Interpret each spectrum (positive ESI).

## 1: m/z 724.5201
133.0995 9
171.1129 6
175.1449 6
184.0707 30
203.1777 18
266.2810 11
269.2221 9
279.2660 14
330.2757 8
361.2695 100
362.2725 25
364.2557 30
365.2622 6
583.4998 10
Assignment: Composition C41H75NO7P+; not identified further. This scan alone may not settle the call. Retention time: 12.2 min.

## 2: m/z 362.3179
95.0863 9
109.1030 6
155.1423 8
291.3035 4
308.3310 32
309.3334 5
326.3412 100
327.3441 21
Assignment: Best ion formula, uncertain: C21H45ClNO+. Estimated probability 0.59. Retention time: 6.3 min.
Annotated peaks: 95.0863 C7H11+ | 155.1423 C10H19O+ | 308.3310 C21H42N+ loss of H3ClO | 326.3412 C21H44NO+ loss of HCl

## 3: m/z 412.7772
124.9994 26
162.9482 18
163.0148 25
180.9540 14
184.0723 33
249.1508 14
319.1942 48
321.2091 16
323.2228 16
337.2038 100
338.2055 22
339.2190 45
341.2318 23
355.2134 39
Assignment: Unknown. Retention time: 7.7 min.

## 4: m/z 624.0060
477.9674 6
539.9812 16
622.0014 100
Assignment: Reads as inorganic or metal-containing ion. Estimated probability 0.80. Retention time: 9.8 min.

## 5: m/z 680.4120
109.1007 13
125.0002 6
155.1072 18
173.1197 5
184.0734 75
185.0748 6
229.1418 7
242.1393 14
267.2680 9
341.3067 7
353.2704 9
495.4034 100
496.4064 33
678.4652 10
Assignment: Tentatively the lipid PS 27:1;O (C33H62NO11P, [M+H]+). Estimated probability 0.64. Retention time: 8.1 min.
Annotated peaks: 109.1007 C8H13+ | 125.0002 C2H6O4P+ | 155.1072 C9H15O2+ | 229.1418 C12H21O4+ | 242.1393 C12H20NO4+ | 267.2680 C18H35O+ | 495.4034 C30H55O5+

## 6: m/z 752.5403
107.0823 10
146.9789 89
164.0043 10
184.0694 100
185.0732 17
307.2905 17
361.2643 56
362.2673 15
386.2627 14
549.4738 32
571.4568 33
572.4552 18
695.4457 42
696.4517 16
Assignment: No annotation. Retention time: 12.2 min.

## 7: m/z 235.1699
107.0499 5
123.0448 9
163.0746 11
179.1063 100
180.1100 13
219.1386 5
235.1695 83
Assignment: [M+H]+ of C15H22O2, probably 3,5-Ditert-butyl-4-hydroxybenzaldehyde, CC(C)(C)c1cc(C=O)cc(C(C)(C)C)c1O. Estimated probability 0.89. Retention time: 6.1 min.
Structure candidates for C15H22O2 [M+H]+, most likely first: 0.89 3,5-Ditert-butyl-4-hydroxybenzaldehyde, CC(C)(C)c1cc(C=O)cc(C(C)(C)C)c1O | 0.05 3,5-Di-tert-butylsalicylaldehyde, CC(C)(C)c1cc(C=O)c(O)c(C(C)(C)C)c1 | 0.06 none of these
Annotated peaks: 107.0499 C7H7O+ | 123.0448 C7H7O2+ | 163.0746 C10H11O2+ loss of C5H12 | 179.1063 C11H15O2+ (piece *c1cc(C=O)cc(C(C)(C)C)c1O) | 219.1386 C14H19O2+ loss of CH4 | 235.1695 precursor

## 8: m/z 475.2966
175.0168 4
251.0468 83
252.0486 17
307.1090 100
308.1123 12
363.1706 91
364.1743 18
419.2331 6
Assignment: C28H44O4P+; most likely C28H43O4P as [M+H]+. No structure assigned. Estimated probability 0.88. Retention time: 8.2 min.
Structure candidates for C28H43O4P [M+H]+, most likely first: 0.30 bis(2,4-ditert-butylphenyl) hydrogen phosphate, CC(C)(C)c1ccc(OP(=O)(O)Oc2ccc(C(C)(C)C)cc2C(C)(C)C)c(C(C)(C)C)c1 | 0.07 bis(2,6-ditert-butylphenyl) hydrogen phosphate, CC(C)(C)c1cccc(C(C)(C)C)c1OP(=O)(O)Oc1c(C(C)(C)C)cccc1C(C)(C)C | 0.04 CC(C)(C)CC(C)(C)c1ccc(OP(=O)(O)Oc2ccc(C(C)(C)CC(C)(C)C)cc2)cc1 | 0.03 bis(3,5-ditert-butylphenyl) hydrogen phosphate, CC(C)(C)c1cc(OP(=O)(O)Oc2cc(C(C)(C)C)cc(C(C)(C)C)c2)cc(C(C)(C)C)c1 | 0.56 none of these
Annotated peaks: 307.1090 C16H20O4P+ | 363.1706 C20H28O4P+ | 419.2331 C24H36O4P+ loss of C4H8

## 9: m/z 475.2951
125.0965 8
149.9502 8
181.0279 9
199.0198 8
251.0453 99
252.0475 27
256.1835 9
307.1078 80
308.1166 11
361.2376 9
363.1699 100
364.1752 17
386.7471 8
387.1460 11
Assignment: C28H44O4P+; most likely C28H43O4P as [M+H]+. No structure assigned. Likely class: Organic phosphoric acids and derivatives. Estimated probability 0.76. Retention time: 8.1 min.
Structure candidates for C28H43O4P [M+H]+, most likely first: 0.22 bis(4-tert-butylphenyl) 2-ethylhexyl phosphate, CCCCC(CC)COP(=O)(Oc1ccc(C(C)(C)C)cc1)Oc1ccc(C(C)(C)C)cc1 | 0.21 CC(C)(C)CC(C)(C)c1ccc(OP(=O)(O)Oc2ccc(C(C)(C)CC(C)(C)C)cc2)cc1 | 0.57 none of these
Annotated peaks: 125.0965 C8H13O+ | 251.0453 C12H12O4P+ | 307.1078 C16H20O4P+ | 363.1699 C20H28O4P+

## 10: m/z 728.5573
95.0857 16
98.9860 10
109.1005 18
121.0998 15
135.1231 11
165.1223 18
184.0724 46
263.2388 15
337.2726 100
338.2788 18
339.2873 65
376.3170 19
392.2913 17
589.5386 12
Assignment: C41H79NO7P+; most likely C41H78NO7P as [M+H]+. No structure assigned. Likely class: Glycerophospholipids. Estimated probability 0.98. Retention time: 7.7 min.
Annotated peaks: 95.0857 C7H11+ | 109.1005 C8H13+ | 121.0998 C9H13+ | 337.2726 C21H37O3+ | 339.2873 C21H39O3+

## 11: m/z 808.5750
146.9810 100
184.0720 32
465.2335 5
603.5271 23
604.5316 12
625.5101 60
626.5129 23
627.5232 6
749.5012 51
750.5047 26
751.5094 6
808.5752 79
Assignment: Best ion formula, uncertain: C44H84NNaO8P+. This scan alone may not settle the call. Estimated probability 0.68. Retention time: 9.0 min.
Annotated peaks: 146.9810 C2H5NaO4P+ | 465.2335 C23H39NaO6P+ | 604.5316 C38H70NO4+ | 749.5012 C41H75NaO8P+ loss of C3H9N | 750.5047 C40H74NNaO8P+ loss of C4H10 | 808.5752 precursor

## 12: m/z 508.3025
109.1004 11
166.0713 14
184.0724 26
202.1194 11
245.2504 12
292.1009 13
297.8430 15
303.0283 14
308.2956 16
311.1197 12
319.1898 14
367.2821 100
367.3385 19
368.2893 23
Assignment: Best ion formula, uncertain: C24H47NO8P+. Estimated probability 0.80. Retention time: 6.6 min.
Annotated peaks: 109.1004 C8H13+ | 166.0713 C5H12NO5+ | 308.2956 C20H38NO+ | 367.2821 C22H39O4+ | 368.2893 C18H43NO4P+

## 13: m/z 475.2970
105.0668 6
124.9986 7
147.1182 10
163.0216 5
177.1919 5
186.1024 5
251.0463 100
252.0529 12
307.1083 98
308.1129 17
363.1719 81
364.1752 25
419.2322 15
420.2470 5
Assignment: C28H44O4P+; most likely C28H43O4P as [M+H]+. No structure assigned. Likely class: Organic phosphoric acids and derivatives. Estimated probability 0.86. Retention time: 8.1 min.
Structure candidates for C28H43O4P [M+H]+, most likely first: 0.52 bis(2,4-ditert-butylphenyl) hydrogen phosphate, CC(C)(C)c1ccc(OP(=O)(O)Oc2ccc(C(C)(C)C)cc2C(C)(C)C)c(C(C)(C)C)c1 | 0.48 none of these
Annotated peaks: 124.9986 C2H6O4P+ | 307.1083 C16H20O4P+ | 363.1719 C20H28O4P+ | 419.2322 C24H36O4P+ loss of C4H8

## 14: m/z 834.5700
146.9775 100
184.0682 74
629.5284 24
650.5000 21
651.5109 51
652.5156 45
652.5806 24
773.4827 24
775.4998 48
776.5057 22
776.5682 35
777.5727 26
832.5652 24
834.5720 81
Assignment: Mass differences fit C3H9N to 775.4998. Retention time: 10.2 min.

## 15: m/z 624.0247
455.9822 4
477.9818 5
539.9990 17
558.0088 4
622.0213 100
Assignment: Reads as inorganic or metal-containing ion. Estimated probability 0.80. Retention time: 9.2 min.

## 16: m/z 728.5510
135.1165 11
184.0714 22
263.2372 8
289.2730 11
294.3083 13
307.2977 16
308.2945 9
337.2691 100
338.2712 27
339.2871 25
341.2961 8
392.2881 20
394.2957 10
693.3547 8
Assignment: Best ion formula, uncertain: C41H79NO7P+. Retention time: 9.3 min.

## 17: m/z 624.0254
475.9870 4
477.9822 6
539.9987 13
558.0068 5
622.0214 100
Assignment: Reads as inorganic or metal-containing ion. Estimated probability 0.80. Retention time: 9.2 min.

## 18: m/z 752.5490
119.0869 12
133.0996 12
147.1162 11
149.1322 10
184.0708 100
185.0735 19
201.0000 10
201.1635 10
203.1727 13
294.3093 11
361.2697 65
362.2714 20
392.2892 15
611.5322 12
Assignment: Mass differences fit C2H8NO4P to 611.5322. Fragments with one fitting formula: 149.1322 C11H17+, 147.1162 C11H15+. Retention time: 9.3 min.

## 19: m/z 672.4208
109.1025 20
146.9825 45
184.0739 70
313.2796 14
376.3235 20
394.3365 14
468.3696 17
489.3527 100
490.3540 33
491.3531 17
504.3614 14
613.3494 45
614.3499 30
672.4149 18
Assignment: Probably PC 25:1;O, C33H64NO9P, as [M+Na]+. Estimated probability 0.82. Retention time: 7.5 min.
Annotated peaks: 468.3696 C27H50NO5+ | 613.3494 C30H55NaO9P+ loss of C3H9N | 672.4149 precursor

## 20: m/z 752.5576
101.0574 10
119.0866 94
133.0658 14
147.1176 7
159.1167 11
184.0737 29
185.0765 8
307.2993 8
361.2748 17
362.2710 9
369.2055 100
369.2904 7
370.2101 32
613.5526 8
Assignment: Best ion formula, uncertain: C43H79NO7P+. Likely class: Glycerophospholipids. Estimated probability 0.74. Retention time: 7.3 min.
Annotated peaks: 147.1176 C11H15+ | 159.1167 C12H15+ | 307.2993 C21H39O+ | 361.2748 C23H37O3+ | 613.5526 C41H73O3+

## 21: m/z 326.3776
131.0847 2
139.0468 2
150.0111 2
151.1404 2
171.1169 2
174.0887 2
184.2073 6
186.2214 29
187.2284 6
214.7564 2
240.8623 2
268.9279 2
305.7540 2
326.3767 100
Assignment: Tentatively Didecyl-dimethylammonium, CCCCCCCCCC[N+](C)(C)CCCCCCCCCC or a related isomer (C22H48N, [M]+). Likely class: Organonitrogen compounds. Estimated probability 0.56. Retention time: 7.7 min.
Structure candidates for C22H48N [M]+, most likely first: 0.56 Didecyl-dimethylammonium, CCCCCCCCCC[N+](C)(C)CCCCCCCCCC | 0.44 none of these
Annotated peaks: 186.2214 C12H28N+ | 326.3767 precursor

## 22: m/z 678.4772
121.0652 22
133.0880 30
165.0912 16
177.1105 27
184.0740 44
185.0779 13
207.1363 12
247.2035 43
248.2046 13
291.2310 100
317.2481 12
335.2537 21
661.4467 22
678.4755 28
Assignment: Mass differences fit NH3 to 661.4467. Fragments with one fitting formula: 121.0652 C8H9O+. Retention time: 6.7 min.

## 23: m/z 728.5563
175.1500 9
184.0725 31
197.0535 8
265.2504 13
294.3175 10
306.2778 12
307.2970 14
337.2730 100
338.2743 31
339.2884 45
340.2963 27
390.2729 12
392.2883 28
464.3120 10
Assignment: Composition C41H79NO7P+; not identified further. This scan alone may not settle the call. Estimated probability 0.96. Retention time: 8.2 min.
Annotated peaks: 265.2504 C18H33O+ | 306.2778 C20H36NO+ | 307.2970 C21H39O+ | 337.2730 C21H37O3+ | 339.2884 C21H39O3+ | 390.2729 C20H41NO4P+ | 392.2883 C20H43NO4P+ | 464.3120 C23H47NO6P+

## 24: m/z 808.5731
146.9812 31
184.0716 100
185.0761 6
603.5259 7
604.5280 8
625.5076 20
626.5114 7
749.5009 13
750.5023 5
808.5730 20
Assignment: Best ion formula, uncertain: C42H83NO11P+. This scan alone may not settle the call. Estimated probability 0.61. Retention time: 8.1 min.
Structure candidates for C42H82NO11P [M+H]+, most likely first: 0.35 CCCCCCCCCCCCCCCC(=O)OCC(COP(=O)([O-])OCC[N+](C)(C)C)OC(=O)CCCCCCCC1OOC(CCCCCCCC)O1 | 0.65 none of these
Annotated peaks: 604.5280 C38H70NO4+ | 808.5730 precursor

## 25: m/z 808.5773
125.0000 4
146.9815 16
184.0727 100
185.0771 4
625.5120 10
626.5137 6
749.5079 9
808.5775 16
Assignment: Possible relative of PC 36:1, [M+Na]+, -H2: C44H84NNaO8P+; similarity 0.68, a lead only. Retention time: 7.5 min.

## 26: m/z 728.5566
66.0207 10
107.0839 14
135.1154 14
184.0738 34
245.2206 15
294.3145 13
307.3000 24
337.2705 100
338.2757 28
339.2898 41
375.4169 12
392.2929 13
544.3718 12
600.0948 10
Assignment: C41H79NO7P+; most likely C41H78NO7P as [M+H]+. No structure assigned. Likely class: Glycerophospholipids. Estimated probability 0.98. Retention time: 7.4 min.
Annotated peaks: 107.0839 C8H11+ | 135.1154 C10H15+ | 294.3145 C20H40N+ | 307.3000 C21H39O+ | 337.2705 C21H37O3+ | 339.2898 C21H39O3+ | 544.3718 C29H55NO6P+

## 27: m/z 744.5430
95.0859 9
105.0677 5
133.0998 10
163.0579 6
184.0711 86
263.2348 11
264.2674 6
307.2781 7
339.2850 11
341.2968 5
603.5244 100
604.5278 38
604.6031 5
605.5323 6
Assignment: Mass differences fit C2H8NO4P to 603.5244. Fragments with one fitting formula: 95.0859 C7H11+. Retention time: 8.8 min.

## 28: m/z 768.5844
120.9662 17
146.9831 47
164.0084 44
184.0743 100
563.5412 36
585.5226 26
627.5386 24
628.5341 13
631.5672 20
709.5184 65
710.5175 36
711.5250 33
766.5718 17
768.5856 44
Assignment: Best ion formula, uncertain: C42H84NNaO7P+. Likely class: Glycerophospholipids. Estimated probability 0.74. Retention time: 11.1 min.
Annotated peaks: 146.9831 C4H4O4P+ | 164.0084 C2H8NNaO4P+ | 627.5386 C36H77NaO4P+ | 709.5184 C39H75NaO7P+ loss of C3H9N | 711.5250 C39H77NaO7P+ loss of C3H7N | 768.5856 precursor

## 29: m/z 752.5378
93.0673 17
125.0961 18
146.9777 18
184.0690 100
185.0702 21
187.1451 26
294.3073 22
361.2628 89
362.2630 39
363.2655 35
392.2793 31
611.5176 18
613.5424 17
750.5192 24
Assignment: Mass differences fit C2H8NO4P to 611.5176. Retention time: 8.4 min.

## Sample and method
Species: Homo sapiens
Instrument: maXis
Sample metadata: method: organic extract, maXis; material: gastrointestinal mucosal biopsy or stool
Project: Human dataset
